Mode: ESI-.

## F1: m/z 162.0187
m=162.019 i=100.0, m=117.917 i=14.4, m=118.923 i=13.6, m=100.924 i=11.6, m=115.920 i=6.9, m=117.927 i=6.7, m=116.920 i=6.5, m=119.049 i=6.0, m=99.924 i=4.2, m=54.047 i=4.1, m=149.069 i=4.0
Reads as inorganic or metal-containing ion. Observed at 1008 s. CE 21.5.

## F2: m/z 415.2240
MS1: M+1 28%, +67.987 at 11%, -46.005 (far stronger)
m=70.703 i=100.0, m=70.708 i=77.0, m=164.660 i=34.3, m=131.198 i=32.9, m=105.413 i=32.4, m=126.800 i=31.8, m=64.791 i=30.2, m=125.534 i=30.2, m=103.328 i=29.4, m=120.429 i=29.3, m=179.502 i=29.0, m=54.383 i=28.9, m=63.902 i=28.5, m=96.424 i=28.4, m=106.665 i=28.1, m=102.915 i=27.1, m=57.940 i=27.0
Tentative composition C23H31N2O5-. Another ion of the same compound would help confirm this. Some main peaks are unassigned, so the spectrum may be mixed. Observed at 1010 s. CE 21.5.

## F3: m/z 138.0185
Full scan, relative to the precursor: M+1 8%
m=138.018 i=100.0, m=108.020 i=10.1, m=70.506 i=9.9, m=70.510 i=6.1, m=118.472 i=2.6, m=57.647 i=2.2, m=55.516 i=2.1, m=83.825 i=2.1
Reads as inorganic or metal-containing ion. This scan alone may not settle the call. Observed at 1010 s. CE 21.5.

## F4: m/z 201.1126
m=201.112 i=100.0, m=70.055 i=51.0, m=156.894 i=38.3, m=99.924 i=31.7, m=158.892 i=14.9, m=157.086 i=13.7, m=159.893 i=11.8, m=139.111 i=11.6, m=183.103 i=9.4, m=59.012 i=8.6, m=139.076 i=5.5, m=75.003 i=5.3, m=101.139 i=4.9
Tentative composition C10H17O4-. This scan alone may not settle the call. The spectrum may be mixed. Observed at 1011 s. CE 21.5.

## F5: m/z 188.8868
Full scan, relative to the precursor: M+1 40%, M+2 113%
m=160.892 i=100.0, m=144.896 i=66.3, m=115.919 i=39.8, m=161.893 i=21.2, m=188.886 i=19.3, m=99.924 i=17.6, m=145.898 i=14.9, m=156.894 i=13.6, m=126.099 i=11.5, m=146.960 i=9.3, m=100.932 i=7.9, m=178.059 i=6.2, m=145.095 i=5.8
Reads as inorganic or metal-containing ion. Observed at 1013 s. CE 21.5.

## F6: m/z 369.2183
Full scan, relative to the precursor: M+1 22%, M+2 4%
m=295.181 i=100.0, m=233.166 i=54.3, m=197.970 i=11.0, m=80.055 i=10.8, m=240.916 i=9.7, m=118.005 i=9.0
Tentative composition C22H29N2O3-. Observed at 1013 s. CE 21.5.
Assigned peaks: 233.166: C14H21N2O-; 295.181: C19H23N2O- loss of C3H6O2

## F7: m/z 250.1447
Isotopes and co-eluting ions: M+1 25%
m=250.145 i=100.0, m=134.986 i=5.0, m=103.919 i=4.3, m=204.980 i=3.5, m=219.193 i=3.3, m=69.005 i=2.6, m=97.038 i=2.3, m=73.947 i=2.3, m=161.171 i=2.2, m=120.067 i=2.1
Reads as inorganic or metal-containing ion. This scan alone may not settle the call. Observed at 1014 s. CE 21.5.

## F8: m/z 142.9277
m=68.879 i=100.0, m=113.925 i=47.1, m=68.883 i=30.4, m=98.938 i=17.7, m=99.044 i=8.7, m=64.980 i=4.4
Reads as inorganic or metal-containing ion. The spectrum may be mixed. Observed at 1015 s. CE 21.5.

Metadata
Sample origin: Solanum lycopersicum
Mass spectrometer: Thermo Q Exactive Plus Orbitrap
Extract: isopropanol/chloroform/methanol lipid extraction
Strain: Moneymaker
Treatment: control (no waterlogging)
Method: C30 reversed phase, negative mode
Material: roots
Project: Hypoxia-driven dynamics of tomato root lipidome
